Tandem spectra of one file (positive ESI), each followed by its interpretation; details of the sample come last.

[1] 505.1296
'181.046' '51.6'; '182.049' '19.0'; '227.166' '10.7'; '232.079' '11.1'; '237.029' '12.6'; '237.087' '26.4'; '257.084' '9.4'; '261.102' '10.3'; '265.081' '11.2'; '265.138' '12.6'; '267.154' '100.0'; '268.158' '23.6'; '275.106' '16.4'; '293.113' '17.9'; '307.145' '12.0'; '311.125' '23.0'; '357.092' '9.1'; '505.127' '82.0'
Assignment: Tentative composition C22H26NaO12+. This scan alone may not settle the call. Elutes at 3.7 min.

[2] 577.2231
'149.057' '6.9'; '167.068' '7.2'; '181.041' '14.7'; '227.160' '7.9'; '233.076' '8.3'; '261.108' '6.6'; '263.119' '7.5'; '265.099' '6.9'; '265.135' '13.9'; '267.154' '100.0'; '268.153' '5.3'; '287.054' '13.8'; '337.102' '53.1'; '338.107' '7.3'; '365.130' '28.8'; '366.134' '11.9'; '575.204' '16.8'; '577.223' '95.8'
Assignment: Tentative composition C27H38NaO12+. Another ion of the same compound would help confirm this. Elutes at 3.7 min.

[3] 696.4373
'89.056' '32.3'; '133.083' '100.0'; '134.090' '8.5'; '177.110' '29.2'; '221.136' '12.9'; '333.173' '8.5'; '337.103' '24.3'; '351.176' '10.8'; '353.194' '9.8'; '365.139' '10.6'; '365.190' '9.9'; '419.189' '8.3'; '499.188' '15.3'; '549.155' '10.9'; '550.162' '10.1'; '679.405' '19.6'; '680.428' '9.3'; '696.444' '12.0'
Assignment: Composition C30H66NO16+; not identified further. This scan alone may not settle the call. Some main peaks are unassigned, so the spectrum may be mixed. Elutes at 3.7 min.

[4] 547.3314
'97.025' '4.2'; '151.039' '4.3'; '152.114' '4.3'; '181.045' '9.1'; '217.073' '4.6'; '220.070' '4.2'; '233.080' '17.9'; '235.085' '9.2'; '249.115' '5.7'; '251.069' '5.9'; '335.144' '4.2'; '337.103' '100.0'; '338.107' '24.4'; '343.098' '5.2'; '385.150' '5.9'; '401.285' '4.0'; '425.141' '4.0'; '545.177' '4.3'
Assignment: Tentative composition C24H51O13+. Another ion of the same compound would help confirm this. Some main peaks are unassigned, so the spectrum may be mixed. Elutes at 3.5 min.

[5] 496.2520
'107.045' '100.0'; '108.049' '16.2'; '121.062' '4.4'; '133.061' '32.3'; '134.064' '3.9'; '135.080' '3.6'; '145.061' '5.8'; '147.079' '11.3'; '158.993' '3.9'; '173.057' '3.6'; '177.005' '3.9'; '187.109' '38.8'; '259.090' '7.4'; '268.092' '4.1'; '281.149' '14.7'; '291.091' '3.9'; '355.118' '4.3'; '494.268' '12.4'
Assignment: Composition C25H38NO9+; not identified further. This scan alone may not settle the call. Some main peaks are unassigned, so the spectrum may be mixed. Elutes at 4.0 min.

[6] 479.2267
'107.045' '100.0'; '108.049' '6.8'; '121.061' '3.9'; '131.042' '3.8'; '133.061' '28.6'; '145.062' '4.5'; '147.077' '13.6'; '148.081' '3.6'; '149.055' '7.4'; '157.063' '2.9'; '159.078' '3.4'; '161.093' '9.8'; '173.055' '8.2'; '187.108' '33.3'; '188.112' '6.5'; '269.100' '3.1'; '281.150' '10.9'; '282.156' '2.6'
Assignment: Composition C25H35O9+; not identified further. This scan alone may not settle the call. Some main peaks are unassigned, so the spectrum may be mixed. Elutes at 4.0 min.

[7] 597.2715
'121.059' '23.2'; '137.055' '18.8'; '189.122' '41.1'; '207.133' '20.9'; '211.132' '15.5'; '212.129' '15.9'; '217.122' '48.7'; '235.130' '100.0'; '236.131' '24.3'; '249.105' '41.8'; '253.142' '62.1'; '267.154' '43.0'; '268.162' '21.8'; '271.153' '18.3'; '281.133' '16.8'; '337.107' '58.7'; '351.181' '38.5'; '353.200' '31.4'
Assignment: Composition C26H45O15+; not identified further. This scan alone may not settle the call. Some main peaks are unassigned, so the spectrum may be mixed. Elutes at 3.6 min.

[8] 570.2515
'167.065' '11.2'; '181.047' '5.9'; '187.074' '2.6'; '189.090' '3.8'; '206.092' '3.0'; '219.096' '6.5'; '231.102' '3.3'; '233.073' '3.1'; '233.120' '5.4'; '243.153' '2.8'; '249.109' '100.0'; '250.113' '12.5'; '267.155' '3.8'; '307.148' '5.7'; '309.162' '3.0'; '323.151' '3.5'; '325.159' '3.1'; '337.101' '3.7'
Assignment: C27H40NO12+; most likely C27H36O12 as [M+NH4]+. No structure assigned. Some main peaks are unassigned, so the spectrum may be mixed. Elutes at 3.5 min.

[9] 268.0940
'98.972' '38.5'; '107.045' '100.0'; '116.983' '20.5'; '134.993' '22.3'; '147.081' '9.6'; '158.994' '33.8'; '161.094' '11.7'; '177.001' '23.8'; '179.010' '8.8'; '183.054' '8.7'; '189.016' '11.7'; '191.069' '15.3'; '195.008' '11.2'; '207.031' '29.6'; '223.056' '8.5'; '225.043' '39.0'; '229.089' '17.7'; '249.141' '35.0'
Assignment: Not annotated. Elutes at 4.0 min.

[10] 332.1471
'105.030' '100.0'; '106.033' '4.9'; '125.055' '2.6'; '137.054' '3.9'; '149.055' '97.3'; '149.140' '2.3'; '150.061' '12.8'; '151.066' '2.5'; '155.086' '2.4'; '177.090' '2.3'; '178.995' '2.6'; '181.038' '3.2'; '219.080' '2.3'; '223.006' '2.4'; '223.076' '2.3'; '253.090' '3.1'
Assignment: Tentative composition C18H22NO5+. This scan alone may not settle the call. Some main peaks are unassigned, so the spectrum may be mixed. Elutes at 3.7 min.

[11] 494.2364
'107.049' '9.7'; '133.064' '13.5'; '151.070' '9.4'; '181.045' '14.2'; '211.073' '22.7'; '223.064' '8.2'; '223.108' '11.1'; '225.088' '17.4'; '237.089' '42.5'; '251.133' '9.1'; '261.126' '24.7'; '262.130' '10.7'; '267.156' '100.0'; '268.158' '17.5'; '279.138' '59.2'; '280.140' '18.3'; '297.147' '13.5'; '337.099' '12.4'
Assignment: Composition C25H36NO9+; not identified further. This scan alone may not settle the call. Some main peaks are unassigned, so the spectrum may be mixed. Elutes at 3.6 min.

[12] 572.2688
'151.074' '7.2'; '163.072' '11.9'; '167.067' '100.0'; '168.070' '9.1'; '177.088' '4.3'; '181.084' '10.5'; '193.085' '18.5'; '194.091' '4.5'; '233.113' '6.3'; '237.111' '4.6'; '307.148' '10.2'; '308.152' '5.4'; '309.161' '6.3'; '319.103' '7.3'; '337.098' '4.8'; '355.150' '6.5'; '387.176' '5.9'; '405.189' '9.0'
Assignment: Composition C27H42NO12+; not identified further. This scan alone may not settle the call. Some main peaks are unassigned, so the spectrum may be mixed. Elutes at 3.8 min.

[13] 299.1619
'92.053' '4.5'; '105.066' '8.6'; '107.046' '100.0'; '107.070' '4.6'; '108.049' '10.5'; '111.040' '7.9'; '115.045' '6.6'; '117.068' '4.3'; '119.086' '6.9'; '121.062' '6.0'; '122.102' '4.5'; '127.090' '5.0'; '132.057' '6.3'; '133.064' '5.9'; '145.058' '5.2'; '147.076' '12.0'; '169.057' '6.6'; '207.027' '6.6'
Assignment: Composition C19H23O3+; not identified further. This scan alone may not settle the call. Some main peaks are unassigned, so the spectrum may be mixed. Elutes at 4.0 min.

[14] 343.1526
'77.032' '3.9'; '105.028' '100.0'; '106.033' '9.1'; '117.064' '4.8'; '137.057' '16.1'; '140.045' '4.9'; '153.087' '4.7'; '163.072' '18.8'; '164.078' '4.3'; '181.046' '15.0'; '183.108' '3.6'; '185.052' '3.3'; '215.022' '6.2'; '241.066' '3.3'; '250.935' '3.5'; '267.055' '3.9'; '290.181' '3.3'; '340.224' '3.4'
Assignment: Tentative composition C20H23O5+. Some main peaks are unassigned, so the spectrum may be mixed. Elutes at 3.7 min.

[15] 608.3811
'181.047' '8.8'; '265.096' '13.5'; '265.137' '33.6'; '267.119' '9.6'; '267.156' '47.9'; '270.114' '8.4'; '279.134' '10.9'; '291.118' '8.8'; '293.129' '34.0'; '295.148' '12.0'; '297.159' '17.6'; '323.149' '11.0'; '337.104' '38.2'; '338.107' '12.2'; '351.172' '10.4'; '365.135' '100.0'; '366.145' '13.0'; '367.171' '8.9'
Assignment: Tentative composition C26H58NO14+. This scan alone may not settle the call. Some main peaks are unassigned, so the spectrum may be mixed. Elutes at 3.5 min.

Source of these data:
Sample origin: Homo sapiens
Instrument: maXis
Study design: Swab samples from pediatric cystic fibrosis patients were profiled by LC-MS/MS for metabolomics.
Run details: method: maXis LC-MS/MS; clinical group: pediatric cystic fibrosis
Title: Pediatric CF samples
